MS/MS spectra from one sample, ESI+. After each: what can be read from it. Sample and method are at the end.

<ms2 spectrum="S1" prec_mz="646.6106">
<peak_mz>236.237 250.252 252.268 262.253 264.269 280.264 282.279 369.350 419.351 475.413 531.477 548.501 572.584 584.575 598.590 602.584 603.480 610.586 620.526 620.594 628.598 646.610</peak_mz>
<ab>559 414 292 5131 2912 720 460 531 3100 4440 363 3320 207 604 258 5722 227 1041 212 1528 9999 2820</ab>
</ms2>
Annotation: Tentative composition C42H80NO3+. Likely class: Sphingolipids. Confidence 0.86. RT = 8.2 min.
Fragment ions: 646.610 = C42H80NO3+ (precursor); 620.594 = C40H78NO3+ (C2H2 lost); 602.584 = C40H76NO2+ (C2H4O lost); 584.575 = C40H74NO+ (C2H6O2 lost); 548.501 = C35H66NO3+ (C7H14 lost); 475.413 = C31H55O3+ (C11H25N lost); 419.351 = C27H47O3+; 282.279 = C18H36NO+; 280.264 = C18H34NO+; 264.269 = C18H34N+; 262.253 = C18H32N+; 250.252 = C17H32N+; 236.237 = C16H30N+

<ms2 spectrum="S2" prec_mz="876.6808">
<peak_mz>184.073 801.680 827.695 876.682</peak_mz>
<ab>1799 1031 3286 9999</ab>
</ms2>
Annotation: Tentative composition C52H95NO7P+. RT = 8.3 min

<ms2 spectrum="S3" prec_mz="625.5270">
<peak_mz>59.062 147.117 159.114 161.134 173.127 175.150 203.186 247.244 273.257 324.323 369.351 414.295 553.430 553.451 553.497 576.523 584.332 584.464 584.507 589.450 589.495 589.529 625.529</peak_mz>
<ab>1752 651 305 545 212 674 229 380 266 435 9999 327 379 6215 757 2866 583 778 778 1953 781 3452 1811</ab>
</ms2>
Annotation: Tentative composition C40H69N2O3+. Another ion of the same compound would help confirm this. Confidence 0.59. RT = 8.3 min.
Fragment ions: 625.529 = C40H69N2O3+ (precursor); 584.507 = C38H66NO3+ (C2H3N lost); 553.497 = C38H65O2+ (C2H4N2O lost); 553.451 = C36H59NO3+•; 369.351 = C27H45+; 147.117 = C11H15+

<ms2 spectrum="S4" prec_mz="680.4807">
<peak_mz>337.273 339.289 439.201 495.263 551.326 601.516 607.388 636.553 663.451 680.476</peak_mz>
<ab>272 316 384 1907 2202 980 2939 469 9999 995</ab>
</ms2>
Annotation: Likely Tris(2,4-di-tert-butylphenyl)phosphate, CC(C)(C)c1ccc(OP(=O)(Oc2ccc(C(C)(C)C)cc2C(C)(C)C)Oc2ccc(C(C)(C)C)cc2C(C)(C)C)c(C(C)(C)C)c1 (C42H63O4P, [M+NH4]+). Likely class: Organic phosphoric acids and derivatives. Confidence 0.73. RT = 7.7 min.
Fragment ions: 680.476 = C42H67NO4P+ (precursor); 663.451 = C42H64O4P+ (NH3 lost); 607.388 = C38H56O4P+ (C4H11N lost); 551.326 = C34H48O4P+ (C8H19N lost); 495.263 = C30H40O4P+ (C12H27N lost)
Ranked candidates for C42H63O4P [M+NH4]+: Tris(2,4-di-tert-butylphenyl)phosphate, CC(C)(C)c1ccc(OP(=O)(Oc2ccc(C(C)(C)C)cc2C(C)(C)C)Oc2ccc(C(C)(C)C)cc2C(C)(C)C)c(C(C)(C)C)c1: 0.73; tris(3,5-ditert-butylphenyl) phosphate, CC(C)(C)c1cc(OP(=O)(Oc2cc(C(C)(C)C)cc(C(C)(C)C)c2)Oc2cc(C(C)(C)C)cc(C(C)(C)C)c2)cc(C(C)(C)C)c1: 0.04; other: 0.23

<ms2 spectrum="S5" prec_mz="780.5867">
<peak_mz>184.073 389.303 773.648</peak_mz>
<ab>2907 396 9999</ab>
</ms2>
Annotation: Tentative composition C45H83NO7P+. Some main peaks are unassigned, so the spectrum may be mixed. RT = 7.8 min

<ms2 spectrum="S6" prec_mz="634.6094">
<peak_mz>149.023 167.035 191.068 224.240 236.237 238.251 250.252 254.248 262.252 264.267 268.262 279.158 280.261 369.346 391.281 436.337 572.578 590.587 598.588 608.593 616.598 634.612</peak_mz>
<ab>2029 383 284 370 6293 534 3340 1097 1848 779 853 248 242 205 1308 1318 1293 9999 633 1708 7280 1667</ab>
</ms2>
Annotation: The ion is C41H80NO3+. This scan alone may not settle the call. Confidence 0.95. RT = 8.3 min.
Fragment ions: 634.612 = C41H80NO3+ (precursor); 598.588 = C41H76NO+ (2 H2O lost); 590.587 = C39H76NO2+ (C2H4O lost); 572.578 = C39H74NO+ (C2H6O2 lost); 268.262 = C17H34NO+; 264.267 = C18H34N+; 262.252 = C18H32N+; 254.248 = C16H32NO+; 250.252 = C17H32N+; 236.237 = C16H30N+

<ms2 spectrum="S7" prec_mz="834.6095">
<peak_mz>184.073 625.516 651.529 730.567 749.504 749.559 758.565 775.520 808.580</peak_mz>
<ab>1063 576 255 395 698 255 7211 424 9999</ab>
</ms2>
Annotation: Tentative composition C47H90KNO6P+. Another ion of the same compound would help confirm this. RT = 7.9 min

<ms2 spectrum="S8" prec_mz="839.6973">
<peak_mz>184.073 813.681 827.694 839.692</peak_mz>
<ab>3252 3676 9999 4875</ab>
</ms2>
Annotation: Tentatively the lipid SM 44:3;O2 (C49H95N2O6P, [M+H]+). Confidence 0.64. RT = 8.2 min.
Fragment ions: 839.692 = C49H96N2O6P+ (precursor); 813.681 = C47H94N2O6P+ (C2H2 lost); 184.073 = C5H15NO4P+

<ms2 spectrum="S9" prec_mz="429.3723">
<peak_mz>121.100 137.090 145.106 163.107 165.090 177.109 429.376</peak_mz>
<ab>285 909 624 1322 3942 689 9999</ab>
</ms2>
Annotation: Tentative composition C29H49O2+. This scan alone may not settle the call. RT = 8.5 min

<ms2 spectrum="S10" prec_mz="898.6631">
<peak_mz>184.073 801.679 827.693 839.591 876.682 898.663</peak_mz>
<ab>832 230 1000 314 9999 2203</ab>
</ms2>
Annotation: Tentative composition C52H94NNaO7P+. Another ion of the same compound would help confirm this. Some main peaks are unassigned, so the spectrum may be mixed. RT = 8.3 min

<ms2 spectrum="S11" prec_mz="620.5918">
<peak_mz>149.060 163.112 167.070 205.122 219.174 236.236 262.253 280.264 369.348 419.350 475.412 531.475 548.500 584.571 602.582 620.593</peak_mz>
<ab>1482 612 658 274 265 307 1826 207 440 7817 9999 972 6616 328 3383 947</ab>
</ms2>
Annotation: The ion is C40H78NO3+. This scan alone may not settle the call. Some main peaks are unassigned, so the spectrum may be mixed. RT = 8.2 min

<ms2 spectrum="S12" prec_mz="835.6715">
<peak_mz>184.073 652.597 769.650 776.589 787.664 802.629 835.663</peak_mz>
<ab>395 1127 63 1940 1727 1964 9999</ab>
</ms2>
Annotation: Tentative composition C49H92N2O6P+. This scan alone may not settle the call. RT = 8.0 min

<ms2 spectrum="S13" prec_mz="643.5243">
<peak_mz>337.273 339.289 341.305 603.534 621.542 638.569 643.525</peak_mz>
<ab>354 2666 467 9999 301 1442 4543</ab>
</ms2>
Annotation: Tentative composition C39H72NaO5+. RT = 8.1 min.
Fragment ions: 643.525 = C39H72NaO5+ (precursor); 341.305 = C21H41O3+

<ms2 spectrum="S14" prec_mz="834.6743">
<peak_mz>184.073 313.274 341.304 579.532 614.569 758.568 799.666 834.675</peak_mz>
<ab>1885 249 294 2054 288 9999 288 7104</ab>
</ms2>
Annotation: The ion is C48H93NNaO8+. Another ion of the same compound would help confirm this. RT = 8.4 min

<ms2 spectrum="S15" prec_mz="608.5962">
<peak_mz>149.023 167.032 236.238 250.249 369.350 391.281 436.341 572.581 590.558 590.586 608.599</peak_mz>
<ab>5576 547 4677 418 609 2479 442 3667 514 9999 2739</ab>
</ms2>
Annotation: Tentatively the lipid Cer 39:1;O2 (C39H77NO3, [M+H]+). This scan alone may not settle the call. Confidence 0.56. RT = 8.3 min.
Fragment ions: 608.599 = C39H78NO3+ (precursor); 590.586 = C39H76NO2+ (H2O lost); 572.581 = C39H74NO+ (2 H2O lost); 236.238 = C16H30N+

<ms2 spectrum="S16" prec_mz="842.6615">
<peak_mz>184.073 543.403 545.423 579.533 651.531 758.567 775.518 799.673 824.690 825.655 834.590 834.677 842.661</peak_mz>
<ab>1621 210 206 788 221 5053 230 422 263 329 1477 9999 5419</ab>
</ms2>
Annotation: Tentative composition C48H93NO8P+. RT = 8.4 min

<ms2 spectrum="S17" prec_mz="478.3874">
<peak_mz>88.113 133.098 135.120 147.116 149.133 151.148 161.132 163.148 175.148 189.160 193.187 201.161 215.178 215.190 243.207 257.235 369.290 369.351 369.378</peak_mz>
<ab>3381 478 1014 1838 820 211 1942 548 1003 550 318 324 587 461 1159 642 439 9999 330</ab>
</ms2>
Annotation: Tentative composition C29H52NO4+. Likely class: Steroids and steroid derivatives. Confidence 0.81. RT = 8.0 min.
Fragment ions: 369.351 = C27H45+ (C2H7NO4 lost); 175.148 = C13H19+; 163.148 = C12H19+; 161.132 = C12H17+; 149.133 = C11H17+; 147.116 = C11H15+

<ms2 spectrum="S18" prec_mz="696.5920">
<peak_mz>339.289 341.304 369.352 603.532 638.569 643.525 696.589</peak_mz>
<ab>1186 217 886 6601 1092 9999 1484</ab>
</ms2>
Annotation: The ion is C45H78NO4+. This scan alone may not settle the call. RT = 8.1 min

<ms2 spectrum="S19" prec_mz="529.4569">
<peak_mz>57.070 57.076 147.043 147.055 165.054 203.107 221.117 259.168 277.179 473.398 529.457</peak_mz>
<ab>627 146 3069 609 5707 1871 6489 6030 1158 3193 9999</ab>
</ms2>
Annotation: Mass differences fit C4H8 to 473.398. By mass alone: 57.070 C4H9+. Formula: undetermined. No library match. RT = 8.4 min

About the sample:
Organism: Homo sapiens
Material: plasma
Data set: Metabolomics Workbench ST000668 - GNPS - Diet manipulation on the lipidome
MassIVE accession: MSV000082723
